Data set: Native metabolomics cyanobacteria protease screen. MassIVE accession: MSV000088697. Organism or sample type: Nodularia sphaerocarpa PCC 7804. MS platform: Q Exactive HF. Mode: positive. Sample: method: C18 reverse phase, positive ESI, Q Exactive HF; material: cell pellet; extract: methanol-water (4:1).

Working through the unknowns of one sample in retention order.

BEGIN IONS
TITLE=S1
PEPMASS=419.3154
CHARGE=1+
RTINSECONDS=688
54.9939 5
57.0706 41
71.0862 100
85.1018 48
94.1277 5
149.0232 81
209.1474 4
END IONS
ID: Candidate ion formulas, none certain: C26H43O4+ (score 0.80, explains 67%). The first would be C26H42O4 as [M+H]+. Under C26H43O4+: main product ions: 149.0232 C8H5O3+, 85.1018 C6H13+, 71.0862 C5H11+, 57.0706 C4H9+.

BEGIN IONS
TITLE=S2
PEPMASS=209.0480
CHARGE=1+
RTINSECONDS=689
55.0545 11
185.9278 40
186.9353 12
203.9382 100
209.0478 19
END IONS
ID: Likely inorganic or metal-containing ion. This scan alone may not settle the call.

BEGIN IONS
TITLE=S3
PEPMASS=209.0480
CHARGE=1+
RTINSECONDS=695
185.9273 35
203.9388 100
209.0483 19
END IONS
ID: Likely inorganic or metal-containing ion. This scan alone may not settle the call.

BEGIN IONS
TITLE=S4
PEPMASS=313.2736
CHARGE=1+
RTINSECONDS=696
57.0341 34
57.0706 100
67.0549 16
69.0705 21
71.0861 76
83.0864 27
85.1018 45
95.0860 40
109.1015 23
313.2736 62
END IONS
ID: Likely the lipid MG 16:0 (C19H38O4, [M+H-H2O]+).
Peak assignments: 313.2736 precursor; 109.1015 C8H13+; 95.0860 C7H11+; 85.1018 C6H13+; 83.0864 C6H11+; 71.0861 C5H11+; 69.0705 C5H9+; 67.0549 C5H7+; 57.0706 C4H9+; 57.0341 C3H5O+

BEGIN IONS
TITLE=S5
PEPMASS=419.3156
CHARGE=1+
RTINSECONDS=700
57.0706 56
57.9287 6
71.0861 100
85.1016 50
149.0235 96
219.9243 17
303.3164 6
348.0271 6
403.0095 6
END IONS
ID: Small ions: 85.1016 C6H13+, 71.0861 C5H11+.

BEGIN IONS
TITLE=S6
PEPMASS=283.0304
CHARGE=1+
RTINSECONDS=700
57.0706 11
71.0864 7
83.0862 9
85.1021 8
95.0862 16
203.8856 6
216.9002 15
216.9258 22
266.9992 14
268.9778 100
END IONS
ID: Likely inorganic or metal-containing ion.

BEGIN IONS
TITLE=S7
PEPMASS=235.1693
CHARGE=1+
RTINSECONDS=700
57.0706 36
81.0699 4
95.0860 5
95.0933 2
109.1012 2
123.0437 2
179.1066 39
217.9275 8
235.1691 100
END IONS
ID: [M+H]+ of C15H22O2; a weak lead is 3,5-Ditert-butyl-4-hydroxybenzaldehyde, CC(C)(C)c1cc(C=O)cc(C(C)(C)C)c1O or something close to it.
Candidates for C15H22O2 [M+H]+, with the chance of each: 3,5-Ditert-butyl-4-hydroxybenzaldehyde, CC(C)(C)c1cc(C=O)cc(C(C)(C)C)c1O 0.43; 3,5-Di-tert-butylsalicylaldehyde, CC(C)(C)c1cc(C=O)c(O)c(C(C)(C)C)c1 0.06; not listed 0.51
Peak assignments: 235.1691 precursor; 179.1066 C11H15O2+ loss of C4H8; 123.0437 C7H7O2+; 109.1012 C8H13+; 95.0860 C7H11+; 81.0699 C6H9+; 57.0706 C4H9+

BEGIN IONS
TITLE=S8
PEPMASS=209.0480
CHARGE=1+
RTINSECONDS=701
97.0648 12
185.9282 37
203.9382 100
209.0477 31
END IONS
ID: Likely inorganic or metal-containing ion. This scan alone may not settle the call.

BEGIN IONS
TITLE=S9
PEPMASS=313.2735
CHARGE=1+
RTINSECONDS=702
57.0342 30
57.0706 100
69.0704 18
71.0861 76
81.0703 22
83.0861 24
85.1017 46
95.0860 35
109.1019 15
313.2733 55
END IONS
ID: Likely the lipid MG 16:0 (C19H38O4, [M+H-H2O]+).
Peak assignments: 313.2733 precursor; 109.1019 C8H13+; 95.0860 C7H11+; 85.1017 C6H13+; 83.0861 C6H11+; 81.0703 C6H9+; 71.0861 C5H11+; 69.0704 C5H9+; 57.0706 C4H9+; 57.0342 C3H5O+

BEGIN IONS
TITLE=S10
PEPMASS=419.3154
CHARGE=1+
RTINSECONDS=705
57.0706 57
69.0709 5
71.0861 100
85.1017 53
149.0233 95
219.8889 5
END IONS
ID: Small ions: 149.0233 C8H5O3+, 85.1017 C6H13+, 71.0861 C5H11+.

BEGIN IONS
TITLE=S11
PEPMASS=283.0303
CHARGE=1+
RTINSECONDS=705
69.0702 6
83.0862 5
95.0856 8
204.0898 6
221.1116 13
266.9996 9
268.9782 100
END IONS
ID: Likely inorganic or metal-containing ion. This scan alone may not settle the call.

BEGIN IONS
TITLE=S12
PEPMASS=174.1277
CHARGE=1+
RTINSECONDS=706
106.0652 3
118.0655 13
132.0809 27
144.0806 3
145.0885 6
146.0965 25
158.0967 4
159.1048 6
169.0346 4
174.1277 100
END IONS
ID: Likely 2,2,4-Trimethyl-1,2-dihydroquinoline, CC1=CC(C)(C)Nc2ccccc21 (C12H15N, [M+H]+). Class: Quinolines and derivatives.
Candidates for C12H15N [M+H]+, with the chance of each: 2,2,4-Trimethyl-1,2-dihydroquinoline, CC1=CC(C)(C)Nc2ccccc21 0.85; not listed 0.15
Peak assignments: 174.1277 precursor; 159.1048 C11H13N+•; 158.0967 C11H12N+ loss of CH4; 146.0965 C10H12N+ loss of C2H4; 145.0885 C10H11N+•; 144.0806 C10H10N+ loss of C2H6; 132.0809 C9H10N+ loss of C3H6; 118.0655 C8H8N+ loss of C4H8; 106.0652 C7H8N+ loss of C5H8

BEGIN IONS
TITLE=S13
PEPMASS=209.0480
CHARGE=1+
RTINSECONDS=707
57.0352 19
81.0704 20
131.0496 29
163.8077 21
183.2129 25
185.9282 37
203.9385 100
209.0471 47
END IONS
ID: Likely inorganic or metal-containing ion.

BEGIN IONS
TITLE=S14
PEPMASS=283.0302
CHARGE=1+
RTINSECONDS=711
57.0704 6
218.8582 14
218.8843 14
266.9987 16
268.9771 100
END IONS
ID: Likely inorganic or metal-containing ion.

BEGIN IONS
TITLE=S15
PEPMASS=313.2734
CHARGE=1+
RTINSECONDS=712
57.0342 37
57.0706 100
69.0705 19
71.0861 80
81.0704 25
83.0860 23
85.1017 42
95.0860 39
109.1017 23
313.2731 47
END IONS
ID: Likely the lipid MG 16:0 (C19H38O4, [M+H-H2O]+).
Peak assignments: 313.2731 precursor; 109.1017 C8H13+; 95.0860 C7H11+; 85.1017 C6H13+; 83.0860 C6H11+; 81.0704 C6H9+; 71.0861 C5H11+; 69.0705 C5H9+; 57.0706 C4H9+; 57.0342 C3H5O+
